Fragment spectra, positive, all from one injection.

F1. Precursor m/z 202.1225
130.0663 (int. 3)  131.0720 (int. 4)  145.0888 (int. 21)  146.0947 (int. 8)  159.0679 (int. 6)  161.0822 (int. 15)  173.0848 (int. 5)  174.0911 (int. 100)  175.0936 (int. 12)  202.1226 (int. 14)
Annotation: Ion formula probably C13H16NO+. This scan alone may not settle the call. Confidence 0.79. RT 4.7 min.
Peaks:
  202.1226 C13H16NO+ precursor
  174.0911 C11H12NO+
  145.0888 C10H11N+•
Chance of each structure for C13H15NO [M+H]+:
  6-ethoxy-2,4-dimethylquinoline, CCOc1ccc2nc(C)cc(C)c2c1 11%
  something else 89%

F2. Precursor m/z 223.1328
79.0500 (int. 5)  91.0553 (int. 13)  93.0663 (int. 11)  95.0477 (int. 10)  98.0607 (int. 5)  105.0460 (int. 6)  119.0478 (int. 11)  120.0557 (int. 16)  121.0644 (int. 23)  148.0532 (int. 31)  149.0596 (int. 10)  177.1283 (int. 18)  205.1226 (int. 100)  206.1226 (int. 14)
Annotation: Ion formula probably C13H19O3+. The call may need more than this one scan. Confidence 0.84. RT 6.7 min.
Peaks:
  205.1226 C13H17O2+
  177.1283 C12H17O+
  149.0596 C9H9O2+
  121.0644 C8H9O+

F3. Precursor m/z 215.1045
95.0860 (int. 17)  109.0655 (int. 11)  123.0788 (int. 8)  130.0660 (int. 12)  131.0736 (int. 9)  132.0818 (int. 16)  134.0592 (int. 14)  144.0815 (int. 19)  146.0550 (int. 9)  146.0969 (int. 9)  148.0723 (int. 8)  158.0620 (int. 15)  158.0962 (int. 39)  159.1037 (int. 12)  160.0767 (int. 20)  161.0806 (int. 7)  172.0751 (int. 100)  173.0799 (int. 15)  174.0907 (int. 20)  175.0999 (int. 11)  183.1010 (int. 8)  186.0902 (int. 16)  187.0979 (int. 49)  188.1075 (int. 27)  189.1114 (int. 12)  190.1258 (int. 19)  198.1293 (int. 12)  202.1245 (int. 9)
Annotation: Composition C12H16NaO2+; not identified further. Another ion of the same compound would help confirm this. Some main peaks are unassigned, so the spectrum may be mixed. RT 5.9 min.

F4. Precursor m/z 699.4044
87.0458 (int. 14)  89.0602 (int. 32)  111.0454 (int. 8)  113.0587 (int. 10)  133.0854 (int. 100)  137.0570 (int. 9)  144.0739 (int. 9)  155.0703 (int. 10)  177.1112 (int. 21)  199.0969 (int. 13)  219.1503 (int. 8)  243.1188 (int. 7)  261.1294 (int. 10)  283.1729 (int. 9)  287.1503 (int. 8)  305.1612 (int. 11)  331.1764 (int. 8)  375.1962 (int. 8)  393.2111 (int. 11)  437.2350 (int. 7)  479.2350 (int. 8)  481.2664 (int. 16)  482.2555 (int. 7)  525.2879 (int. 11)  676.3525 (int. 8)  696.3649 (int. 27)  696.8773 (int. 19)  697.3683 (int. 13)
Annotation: Low-mass fragments fit 155.0703 C8H11O3+, 89.0602 C4H9O2+. No confident formula. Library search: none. RT 4.5 min.

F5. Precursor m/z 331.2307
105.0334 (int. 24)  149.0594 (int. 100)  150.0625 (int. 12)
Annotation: Candidate ion formulas, none certain: C18H35O3S+, score 0.35. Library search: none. RT 6.5 min.

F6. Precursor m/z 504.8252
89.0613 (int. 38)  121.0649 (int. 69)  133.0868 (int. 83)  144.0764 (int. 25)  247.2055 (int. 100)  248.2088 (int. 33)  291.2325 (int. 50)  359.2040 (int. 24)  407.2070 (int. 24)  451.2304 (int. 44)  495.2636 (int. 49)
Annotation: Low-mass fragments fit 144.0764 C5H10N3O2+, 121.0649 C8H9O+. No confident formula. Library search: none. RT 7.5 min.

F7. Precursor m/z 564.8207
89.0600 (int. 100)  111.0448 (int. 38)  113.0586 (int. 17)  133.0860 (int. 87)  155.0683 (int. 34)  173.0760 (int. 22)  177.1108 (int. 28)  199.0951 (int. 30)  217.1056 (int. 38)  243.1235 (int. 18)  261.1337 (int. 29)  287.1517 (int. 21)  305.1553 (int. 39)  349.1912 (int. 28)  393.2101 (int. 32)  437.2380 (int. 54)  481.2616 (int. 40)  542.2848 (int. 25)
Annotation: Low-mass fragments fit 133.0860 C6H13O3+, 89.0600 C4H9O2+. No confident formula. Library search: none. RT 4.2 min.

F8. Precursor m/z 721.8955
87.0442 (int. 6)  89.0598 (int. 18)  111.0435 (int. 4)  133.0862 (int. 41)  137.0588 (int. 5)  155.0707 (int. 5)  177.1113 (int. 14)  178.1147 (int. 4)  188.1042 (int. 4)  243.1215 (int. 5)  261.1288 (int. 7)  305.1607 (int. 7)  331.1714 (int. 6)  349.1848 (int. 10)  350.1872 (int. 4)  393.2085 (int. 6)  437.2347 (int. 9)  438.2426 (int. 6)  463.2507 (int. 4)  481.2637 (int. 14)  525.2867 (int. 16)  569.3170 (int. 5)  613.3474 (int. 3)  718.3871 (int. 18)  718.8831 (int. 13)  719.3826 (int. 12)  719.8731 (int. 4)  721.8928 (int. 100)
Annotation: Low-mass fragments fit 155.0707 C8H11O3+, 133.0862 C6H13O3+, 89.0598 C4H9O2+, 87.0442 C4H7O2+. No confident formula. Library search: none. RT 4.5 min.

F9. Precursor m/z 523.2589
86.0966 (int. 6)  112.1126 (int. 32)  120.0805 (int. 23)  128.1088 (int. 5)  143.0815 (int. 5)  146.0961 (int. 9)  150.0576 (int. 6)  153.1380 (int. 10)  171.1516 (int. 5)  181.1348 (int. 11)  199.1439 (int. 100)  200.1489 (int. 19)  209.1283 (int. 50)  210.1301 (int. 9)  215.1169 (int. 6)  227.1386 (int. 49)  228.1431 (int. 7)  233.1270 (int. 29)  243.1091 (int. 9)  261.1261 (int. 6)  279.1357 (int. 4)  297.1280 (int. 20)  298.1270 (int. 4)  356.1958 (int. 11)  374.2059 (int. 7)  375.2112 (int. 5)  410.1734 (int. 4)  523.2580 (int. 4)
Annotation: C25H39N4O6S+; most likely C25H38N4O6S as [M+H]+. No structure assigned. Confidence 0.76. RT 4.3 min.
Peaks:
  523.2580 C25H39N4O6S+ precursor
  410.1734 C19H28N3O5S+
  375.2112 C21H31N2O2S+
  374.2059 C20H28N3O4+
  356.1958 C20H26N3O3+
  279.1357 C11H23N2O4S+
  243.1091 C9H15N4O4+
  227.1386 C11H19N2O3+
  215.1169 C13H15N2O+
  209.1283 C11H17N2O2+
  199.1439 C10H19N2O2+
  153.1380 C9H17N2+
  150.0576 C5H12NO2S+
  146.0961 C10H12N+
  143.0815 C6H11N2O2+
  120.0805 C8H10N+
  112.1126 C7H14N+
  86.0966 C5H12N+

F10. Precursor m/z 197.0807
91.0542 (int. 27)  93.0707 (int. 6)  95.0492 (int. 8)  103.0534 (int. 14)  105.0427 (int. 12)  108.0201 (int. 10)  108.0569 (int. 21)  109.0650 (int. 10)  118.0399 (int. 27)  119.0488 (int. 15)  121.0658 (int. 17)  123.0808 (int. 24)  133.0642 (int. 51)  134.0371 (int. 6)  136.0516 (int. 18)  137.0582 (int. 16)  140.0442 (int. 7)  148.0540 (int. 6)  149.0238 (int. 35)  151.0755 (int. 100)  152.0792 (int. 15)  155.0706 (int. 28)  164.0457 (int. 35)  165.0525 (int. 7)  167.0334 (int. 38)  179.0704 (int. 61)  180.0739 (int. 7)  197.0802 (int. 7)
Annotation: C10H13O4+; most likely C10H12O4 as [M+H]+. No structure assigned. The call may need more than this one scan. Confidence 0.70. RT 5.6 min.
Peaks:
  197.0802 C10H13O4+ precursor
  179.0704 C10H11O3+
  167.0334 C8H7O4+
  164.0457 C9H8O3+•
  155.0706 C8H11O3+
  151.0755 C9H11O2+
  149.0238 C8H5O3+
  136.0516 C8H8O2+•
  133.0642 C9H9O+
  123.0808 C8H11O+
  119.0488 C8H7O+
  109.0650 C7H9O+
  108.0569 C7H8O+•
  103.0534 C8H7+
  95.0492 C6H7O+
  93.0707 C7H9+
  91.0542 C7H7+
Chance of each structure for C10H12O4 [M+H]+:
  Xanthoxylin, COc1cc(O)c(C(C)=O)c(OC)c1 48%
  Ebracteolata cpd B, COc1cc(O)c(C)c(O)c1C(C)=O 3%
  COc1cc(O)c(C(C)=O)c(O)c1C 3%
  something else 46%

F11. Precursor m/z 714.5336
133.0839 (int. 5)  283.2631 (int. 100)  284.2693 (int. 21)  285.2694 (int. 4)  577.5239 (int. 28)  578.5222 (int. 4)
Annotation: [M+NH4]+ of C36H72O12; a weak lead is CCCCCCCCCCCCCCCC(=O)OCCOCCOCCOCCOCCOCCOCCOCCOCCOCCO or something close to it. This scan alone may not settle the call. Confidence 0.61. RT 8.8 min.
Peaks:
  283.2631 C18H35O2+
Chance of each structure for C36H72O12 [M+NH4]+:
  CCCCCCCCCCCCCCCC(=O)OCCOCCOCCOCCOCCOCCOCCOCCOCCOCCO 61%
  something else 39%

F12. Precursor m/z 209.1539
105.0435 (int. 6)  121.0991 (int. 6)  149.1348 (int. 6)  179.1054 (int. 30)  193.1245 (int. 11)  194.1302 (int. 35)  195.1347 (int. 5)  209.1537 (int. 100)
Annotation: Ion formula probably C13H21O2+. The call may need more than this one scan. RT 6.4 min.

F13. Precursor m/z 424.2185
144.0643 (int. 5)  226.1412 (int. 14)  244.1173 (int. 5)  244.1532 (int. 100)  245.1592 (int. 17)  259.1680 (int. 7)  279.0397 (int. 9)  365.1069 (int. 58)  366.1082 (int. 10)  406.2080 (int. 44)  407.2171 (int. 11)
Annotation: Ion formula probably C18H34NO10+. Confidence 0.72. RT 0.5 min.
Peaks:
  406.2080 C18H32NO9+
  259.1680 C17H23O2+
  244.1532 C12H22NO4+
  244.1173 C11H18NO5+

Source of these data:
Source given for the study: food metagenome
Instrument: maXis
Preparation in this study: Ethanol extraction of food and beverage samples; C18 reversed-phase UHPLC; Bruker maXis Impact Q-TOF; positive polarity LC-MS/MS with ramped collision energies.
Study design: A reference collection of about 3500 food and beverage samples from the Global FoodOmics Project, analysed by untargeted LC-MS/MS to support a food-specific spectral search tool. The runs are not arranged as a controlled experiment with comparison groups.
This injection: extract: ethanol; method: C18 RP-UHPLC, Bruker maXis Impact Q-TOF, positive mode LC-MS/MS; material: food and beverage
Title: Global Foodomics dataset 3500
MassIVE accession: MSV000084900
